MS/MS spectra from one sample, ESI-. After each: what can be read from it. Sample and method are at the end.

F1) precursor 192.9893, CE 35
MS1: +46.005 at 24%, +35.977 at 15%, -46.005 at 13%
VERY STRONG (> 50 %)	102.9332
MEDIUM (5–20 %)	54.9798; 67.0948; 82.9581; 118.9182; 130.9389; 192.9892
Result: Reads as inorganic or metal-containing ion. Confidence 0.65. tR 8.1 min.

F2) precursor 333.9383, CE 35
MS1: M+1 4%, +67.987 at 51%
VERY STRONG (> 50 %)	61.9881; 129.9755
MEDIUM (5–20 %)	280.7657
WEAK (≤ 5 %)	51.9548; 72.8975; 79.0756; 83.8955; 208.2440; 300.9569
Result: Likely salt cluster ion: C4NO7F6Na2-. This scan alone may not settle the call. Confidence 0.95. tR 8.2 min.

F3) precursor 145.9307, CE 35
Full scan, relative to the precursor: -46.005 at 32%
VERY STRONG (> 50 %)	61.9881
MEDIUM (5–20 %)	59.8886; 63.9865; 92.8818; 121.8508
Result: Reads as inorganic or metal-containing ion. Confidence 0.65. tR 8.0 min.

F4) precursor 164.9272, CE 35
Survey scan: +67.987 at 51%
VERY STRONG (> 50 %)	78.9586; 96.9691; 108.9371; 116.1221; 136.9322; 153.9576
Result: Reads as inorganic or metal-containing ion. Confidence 0.80. tR 8.0 min.

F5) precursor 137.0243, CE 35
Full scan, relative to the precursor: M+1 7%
VERY STRONG (> 50 %)	93.0343 [C6H5O-]
MEDIUM (5–20 %)	137.0241 [C7H5O3- (precursor)]
WEAK (≤ 5 %)	53.2777; 64.1357; 65.0393 [C5H5-]; 74.4428; 121.3614
Result: Tentatively Salicylic acid, O=C(O)c1ccccc1O (C7H6O3, [M-H]-). Confidence 0.54. tR 8.2 min.
Candidates for C7H6O3 [M-H]-, with the chance of each: 54% Salicylic acid, O=C(O)c1ccccc1O | 13% 4-Hydroxybenzoic acid, O=C(O)c1ccc(O)cc1 | 4% 5-oxocyclohexa-1,3-diene-1-carboxylic acid, O=C1C=CC=C(C(=O)O)C1 | 29% other

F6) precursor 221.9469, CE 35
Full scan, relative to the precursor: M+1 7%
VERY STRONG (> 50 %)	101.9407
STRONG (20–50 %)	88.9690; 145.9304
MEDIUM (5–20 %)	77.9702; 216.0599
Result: Reads as inorganic or metal-containing ion. Confidence 0.65. tR 8.1 min.

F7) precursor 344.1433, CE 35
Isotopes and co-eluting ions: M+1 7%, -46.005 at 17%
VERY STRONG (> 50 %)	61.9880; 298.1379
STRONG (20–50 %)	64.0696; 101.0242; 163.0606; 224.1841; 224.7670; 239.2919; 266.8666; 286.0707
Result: Tentative composition C16H23O8-. What was isolated is the M+1 isotope of that ion. tR 8.2 min.

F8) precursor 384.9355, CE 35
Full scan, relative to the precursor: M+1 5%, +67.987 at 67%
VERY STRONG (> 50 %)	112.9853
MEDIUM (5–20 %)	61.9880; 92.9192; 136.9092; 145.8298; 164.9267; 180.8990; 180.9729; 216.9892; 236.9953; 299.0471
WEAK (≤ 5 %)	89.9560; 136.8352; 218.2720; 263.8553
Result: Likely salt cluster ion: C6O6F9Na2-. Confidence 0.94. tR 8.0 min.

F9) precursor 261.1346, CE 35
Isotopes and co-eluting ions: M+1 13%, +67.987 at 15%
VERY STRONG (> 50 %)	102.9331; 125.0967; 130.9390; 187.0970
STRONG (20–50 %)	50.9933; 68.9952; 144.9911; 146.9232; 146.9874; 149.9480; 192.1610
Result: Ion formula C12H21O6-; adduct and structure open. Some main peaks are unassigned, so the spectrum may be mixed. tR 8.2 min.

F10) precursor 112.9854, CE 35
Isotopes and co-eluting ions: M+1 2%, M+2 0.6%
VERY STRONG (> 50 %)	68.9955 [CF3-]
WEAK (≤ 5 %)	84.9904; 112.9853 [C2F3O2- (precursor)]
Result: [M-H]- of C2HF3O2, probably Trifluoroacetic acid, O=C(O)C(F)(F)F. Likely class: Carboxylic acids and derivatives. Confidence 0.81. tR 8.2 min.
Candidates for C2HF3O2 [M-H]-, with the chance of each: 81% Trifluoroacetic acid, O=C(O)C(F)(F)F | 19% other

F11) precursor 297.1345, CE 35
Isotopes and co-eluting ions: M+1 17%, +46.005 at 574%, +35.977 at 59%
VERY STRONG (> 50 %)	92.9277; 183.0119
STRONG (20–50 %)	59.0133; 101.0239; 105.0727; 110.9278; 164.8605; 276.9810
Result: Ion formula C15H21O6-; adduct and structure open. This scan alone may not settle the call. Some main peaks are unassigned, so the spectrum may be mixed. tR 8.2 min.

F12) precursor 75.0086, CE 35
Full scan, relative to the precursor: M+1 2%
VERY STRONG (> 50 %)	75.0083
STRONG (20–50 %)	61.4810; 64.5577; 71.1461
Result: Tentative composition C2H3O3-. This scan alone may not settle the call. tR 8.1 min.

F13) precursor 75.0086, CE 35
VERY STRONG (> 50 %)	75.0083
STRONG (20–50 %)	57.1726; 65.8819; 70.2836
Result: Tentative composition C2H3O3-. This scan alone may not settle the call. tR 8.2 min.

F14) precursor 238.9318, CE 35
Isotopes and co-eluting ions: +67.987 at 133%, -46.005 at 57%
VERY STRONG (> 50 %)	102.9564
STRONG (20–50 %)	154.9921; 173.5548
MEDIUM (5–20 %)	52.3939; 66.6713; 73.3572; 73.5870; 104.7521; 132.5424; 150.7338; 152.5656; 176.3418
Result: Likely salt cluster ion: C3H3O6ClNa3-. This scan alone may not settle the call. Confidence 0.93. tR 8.1 min.

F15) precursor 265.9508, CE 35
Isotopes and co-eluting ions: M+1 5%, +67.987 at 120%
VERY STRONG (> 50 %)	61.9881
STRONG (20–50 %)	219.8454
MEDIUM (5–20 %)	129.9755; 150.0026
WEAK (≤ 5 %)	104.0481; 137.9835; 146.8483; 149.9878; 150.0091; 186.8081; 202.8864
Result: Likely salt cluster ion: C3H3NO9Na3-. Confidence 0.97. tR 8.0 min.

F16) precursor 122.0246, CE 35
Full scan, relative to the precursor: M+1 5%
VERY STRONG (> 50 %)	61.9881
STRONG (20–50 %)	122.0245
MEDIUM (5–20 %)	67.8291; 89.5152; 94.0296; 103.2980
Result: Tentative composition C6H4NO2-. Some main peaks are unassigned, so the spectrum may be mixed. tR 8.1 min.

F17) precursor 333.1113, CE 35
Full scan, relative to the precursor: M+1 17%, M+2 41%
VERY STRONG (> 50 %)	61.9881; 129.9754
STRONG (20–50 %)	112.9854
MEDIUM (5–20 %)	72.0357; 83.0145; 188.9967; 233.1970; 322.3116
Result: Ion formula C15H22ClO6-; adduct and structure open. This ion alone may not settle the call. Some main peaks are unassigned, so the spectrum may be mixed. tR 8.2 min.

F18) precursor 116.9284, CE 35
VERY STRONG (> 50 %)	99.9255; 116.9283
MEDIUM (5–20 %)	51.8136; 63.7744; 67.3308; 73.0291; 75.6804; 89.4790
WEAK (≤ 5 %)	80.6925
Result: Reads as inorganic or metal-containing ion. This scan alone may not settle the call. Confidence 0.78. tR 8.1 min.

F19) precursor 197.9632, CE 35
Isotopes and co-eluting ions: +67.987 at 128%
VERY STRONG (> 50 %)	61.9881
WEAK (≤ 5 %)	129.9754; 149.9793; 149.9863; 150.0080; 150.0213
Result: Formula candidates: C3H5NO5PS- 0.39. tR 8.1 min.

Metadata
Organism or sample type: Vibrio cholerae
Mass spectrometer: Thermo Fusion Orbitrap
This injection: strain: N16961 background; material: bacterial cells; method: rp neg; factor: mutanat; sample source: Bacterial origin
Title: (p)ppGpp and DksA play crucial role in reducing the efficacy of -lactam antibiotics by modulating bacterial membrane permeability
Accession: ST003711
